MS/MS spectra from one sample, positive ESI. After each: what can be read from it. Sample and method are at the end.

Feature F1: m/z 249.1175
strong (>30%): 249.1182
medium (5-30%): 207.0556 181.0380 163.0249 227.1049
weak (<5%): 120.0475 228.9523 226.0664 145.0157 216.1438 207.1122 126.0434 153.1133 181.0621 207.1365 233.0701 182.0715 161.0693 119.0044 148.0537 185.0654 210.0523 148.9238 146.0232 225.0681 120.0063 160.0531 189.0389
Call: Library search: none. No formula scored well. It comes off at 2.3 min.

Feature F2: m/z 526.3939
strong (>30%): 227.1998 [C14H27O2+]
medium (5-30%): 228.2032
Call: Likely CCCCCCCCCCCC(=O)OCCOCCOCCOCCOCCOCCOCCO or a close isomer (C26H52O9, [M+NH4]+). Likely class: Fatty Acyls. It comes off at 4.6 min.
Chance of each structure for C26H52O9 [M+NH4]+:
CCCCCCCCCCCC(=O)OCCOCCOCCOCCOCCOCCOCCO, p=73%
something else, p=27%

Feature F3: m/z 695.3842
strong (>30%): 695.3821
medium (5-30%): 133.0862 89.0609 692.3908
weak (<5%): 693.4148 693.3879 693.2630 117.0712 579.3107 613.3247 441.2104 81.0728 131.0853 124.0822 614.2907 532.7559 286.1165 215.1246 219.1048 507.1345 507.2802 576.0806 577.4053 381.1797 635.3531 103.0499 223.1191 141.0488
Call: The ion is C31H60NaO15+. Another ion of the same compound would help confirm this. It comes off at 2.9 min.

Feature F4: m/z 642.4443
strong (>30%): 227.2006 [C14H27O2+]
medium (5-30%): 642.4437 [precursor] 228.2053 89.0595 [C4H9O2+]
weak (<5%): 639.3486
Call: Tentatively CCCCCCCCCCCC(=O)OCCOCCOCCOCCOCCOCCOCCOCCOCCC(=O)O or a related isomer (C31H60O12, [M+NH4]+). It comes off at 4.9 min.
Chance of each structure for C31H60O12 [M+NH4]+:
CCCCCCCCCCCC(=O)OCCOCCOCCOCCOCCOCCOCCOCCOCCC(=O)O, p=44%
CCCCCCCCCCCC(=O)OCCOCCOCCOCCOCCOCCOCCOCCOCC(=O)OC, p=18%
something else, p=38%

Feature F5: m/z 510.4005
strong (>30%): 255.2321 [C16H31O2+]
medium (5-30%): 256.2350
Call: Tentatively CCCCCCCCCCCCCC(=O)OCCOCCOCCOCCOCCOCCO or a related isomer (C26H52O8, [M+NH4]+). It comes off at 5.3 min.
Chance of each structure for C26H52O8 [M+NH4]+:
CCCCCCCCCCCCCC(=O)OCCOCCOCCOCCOCCOCCO, p=60%
something else, p=40%

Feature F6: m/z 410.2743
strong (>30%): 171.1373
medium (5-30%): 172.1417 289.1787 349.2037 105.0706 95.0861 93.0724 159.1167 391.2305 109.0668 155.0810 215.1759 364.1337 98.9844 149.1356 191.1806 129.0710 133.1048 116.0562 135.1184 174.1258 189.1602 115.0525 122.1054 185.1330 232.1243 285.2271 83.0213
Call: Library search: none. No formula scored well. By mass alone: 159.1167 C12H15+, 95.0861 C7H11+. It comes off at 3.8 min.

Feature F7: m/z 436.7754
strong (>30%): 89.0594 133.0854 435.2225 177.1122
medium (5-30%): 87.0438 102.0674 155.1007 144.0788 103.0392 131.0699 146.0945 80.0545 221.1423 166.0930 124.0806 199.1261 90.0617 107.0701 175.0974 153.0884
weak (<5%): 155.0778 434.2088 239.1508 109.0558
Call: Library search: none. No formula scored well. By mass alone: 107.0701 C4H11O3+, 103.0392 C4H7O3+, 89.0594 C4H9O2+, 87.0438 C4H7O2+. Commonly read as 89.0594 (polyethylene glycol unit), though other structures fit. It comes off at 2.6 min.

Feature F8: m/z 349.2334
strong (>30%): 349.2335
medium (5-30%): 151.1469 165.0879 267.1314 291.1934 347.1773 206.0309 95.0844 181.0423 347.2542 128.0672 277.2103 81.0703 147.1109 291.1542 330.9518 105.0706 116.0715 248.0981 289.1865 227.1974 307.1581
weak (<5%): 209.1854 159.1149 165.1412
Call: The ion is C19H34NaO4+. Another ion of the same compound would help confirm this. It comes off at 4.4 min.

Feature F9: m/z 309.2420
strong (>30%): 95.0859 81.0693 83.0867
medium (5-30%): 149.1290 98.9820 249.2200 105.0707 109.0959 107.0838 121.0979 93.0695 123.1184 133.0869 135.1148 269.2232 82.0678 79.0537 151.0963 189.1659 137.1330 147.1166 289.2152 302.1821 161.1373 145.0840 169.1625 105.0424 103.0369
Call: The ion is C19H33O3+. It comes off at 4.4 min.

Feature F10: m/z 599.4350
strong (>30%): 117.0909 [C6H13O2+] 175.1346
medium (5-30%): 215.1272 [C11H19O4+] 597.2913 99.0809 [C6H11O+] 89.0593 [C4H9O2+ (*COC(C)CO)] 233.1748 [C12H25O4+] 115.0731 116.0766 241.1808 157.1225 [C9H17O2+] 276.1521 213.1475 [C12H21O3+] 111.0834 135.0145 168.1138
weak (<5%): 81.0321 361.2140 87.0427 171.1352 202.1108 540.8123 556.3352 581.2878 101.0888 199.7946 225.1812 118.0988
Call: [M+H]+ of C30H62O11, probably PPG (10), CC(O)COC(C)COC(C)COC(C)COC(C)COC(C)COC(C)COC(C)COC(C)COC(C)CO. Likely class: Organooxygen compounds. It comes off at 3.3 min.
Chance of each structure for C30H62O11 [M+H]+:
PPG (10), CC(O)COC(C)COC(C)COC(C)COC(C)COC(C)COC(C)COC(C)COC(C)COC(C)CO, p=79%
CC(O)COC(C)COC(C)COC(C)COC(C)COCC(C)OCC(C)OCC(C)OCC(C)OCC(C)O, p=5%
something else, p=16%

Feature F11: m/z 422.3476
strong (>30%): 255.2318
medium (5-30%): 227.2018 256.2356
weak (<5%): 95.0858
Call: The ion is C22H48NO6+. Some main peaks are unassigned, so the spectrum may be mixed. It comes off at 5.5 min.

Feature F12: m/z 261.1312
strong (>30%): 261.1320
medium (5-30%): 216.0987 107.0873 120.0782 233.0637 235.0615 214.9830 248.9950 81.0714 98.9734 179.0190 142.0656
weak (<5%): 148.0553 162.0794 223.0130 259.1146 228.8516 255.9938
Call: The ion is C10H22NaO6+. Another ion of the same compound would help confirm this. It comes off at 0.9 min.

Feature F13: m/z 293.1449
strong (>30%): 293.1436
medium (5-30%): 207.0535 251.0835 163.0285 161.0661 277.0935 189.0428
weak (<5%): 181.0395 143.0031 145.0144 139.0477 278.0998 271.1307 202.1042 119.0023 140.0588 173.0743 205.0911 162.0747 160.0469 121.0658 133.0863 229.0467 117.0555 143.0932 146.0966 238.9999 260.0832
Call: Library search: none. No formula scored well. By mass alone: 146.0966 C10H12N+. It comes off at 2.4 min.

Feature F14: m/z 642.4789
strong (>30%): 255.2322 [C16H31O2+]
medium (5-30%): 256.2349 642.4784 [precursor] 625.4517 [C32H65O11+ (NH3 lost)] 133.0862 [C6H13O3+]
Call: Tentatively CCCCCCCCCCCCCC(=O)OCCOCCOCCOCCOCCOCCOCCOCCOCCO or a related isomer (C32H64O11, [M+NH4]+). Likely class: Fatty Acyls. It comes off at 5.2 min.
Chance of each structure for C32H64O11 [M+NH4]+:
CCCCCCCCCCCCCC(=O)OCCOCCOCCOCCOCCOCCOCCOCCOCCO, p=67%
something else, p=33%

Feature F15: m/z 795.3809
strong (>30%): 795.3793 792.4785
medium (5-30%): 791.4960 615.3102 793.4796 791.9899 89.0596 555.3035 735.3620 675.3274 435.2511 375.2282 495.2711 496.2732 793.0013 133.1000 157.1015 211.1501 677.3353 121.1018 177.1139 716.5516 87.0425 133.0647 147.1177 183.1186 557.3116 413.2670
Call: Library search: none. No formula scored well. Mass differences fit C2H4O2 to 735.3620. By mass alone: 157.1015 C12H13+, 121.1018 C9H13+, 89.0596 C4H9O2+. Commonly read as 89.0596 (polyethylene glycol unit), though other structures fit. It comes off at 4.3 min.

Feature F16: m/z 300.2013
strong (>30%): 89.0596 [C4H9O2+] 283.1732 133.0865 [C6H13O3+ (C6H17NO4 lost)]
medium (5-30%): 177.1154 195.1234 [C8H19O5+ (C4H11NO2 lost)] 284.1840 240.1586 87.0428 239.1495 [C10H23O6+ (C2H7NO lost)] 252.9886 254.1404 271.1245 116.0664 107.0672 134.0917 209.9932 132.9093 81.0683 222.0105 268.9457 171.1160 221.1398 147.1175 [C11H15+ (CH15NO7 lost)] 251.0931 286.0835 131.0731 90.0636 103.0753 [C5H11O2+ (C7H19NO5 lost)]
Call: [M+NH4]+ of C12H26O7; best candidate, uncertain: Hexaethylene glycol, OCCOCCOCCOCCOCCOCCO. This scan alone may not settle the call. It comes off at 0.6 min.
Chance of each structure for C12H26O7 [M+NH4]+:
Hexaethylene glycol, OCCOCCOCCOCCOCCOCCO, p=54%
something else, p=46%

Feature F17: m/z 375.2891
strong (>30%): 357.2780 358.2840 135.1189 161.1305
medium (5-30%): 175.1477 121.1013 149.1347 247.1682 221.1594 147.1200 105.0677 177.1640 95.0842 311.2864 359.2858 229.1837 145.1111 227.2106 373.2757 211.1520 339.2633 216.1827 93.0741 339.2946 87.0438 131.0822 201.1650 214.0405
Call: The ion is C24H39O3+. It comes off at 3.7 min.

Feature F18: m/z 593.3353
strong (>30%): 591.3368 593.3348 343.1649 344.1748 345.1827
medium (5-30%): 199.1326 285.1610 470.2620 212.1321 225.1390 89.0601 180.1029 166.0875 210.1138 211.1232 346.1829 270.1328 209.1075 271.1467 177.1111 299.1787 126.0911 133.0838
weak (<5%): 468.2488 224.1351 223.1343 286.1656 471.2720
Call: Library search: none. No formula scored well. By mass alone: 126.0911 C7H12NO+, 89.0601 C4H9O2+. It comes off at 2.9 min.

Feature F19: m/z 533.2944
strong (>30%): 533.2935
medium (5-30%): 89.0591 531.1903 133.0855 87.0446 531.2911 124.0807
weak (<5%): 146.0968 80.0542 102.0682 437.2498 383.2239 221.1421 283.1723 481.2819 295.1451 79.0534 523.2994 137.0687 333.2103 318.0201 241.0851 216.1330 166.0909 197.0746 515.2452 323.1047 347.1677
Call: Ion formula probably C26H45O11+. This scan alone may not settle the call. It comes off at 2.9 min.

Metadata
Source: Homo sapiens
Mass spectrometer: maXis
Preparation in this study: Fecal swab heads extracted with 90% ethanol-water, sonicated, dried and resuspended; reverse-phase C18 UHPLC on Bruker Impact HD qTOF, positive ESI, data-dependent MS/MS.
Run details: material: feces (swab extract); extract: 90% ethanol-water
Dataset: AMG Veg 500 09222016
MassIVE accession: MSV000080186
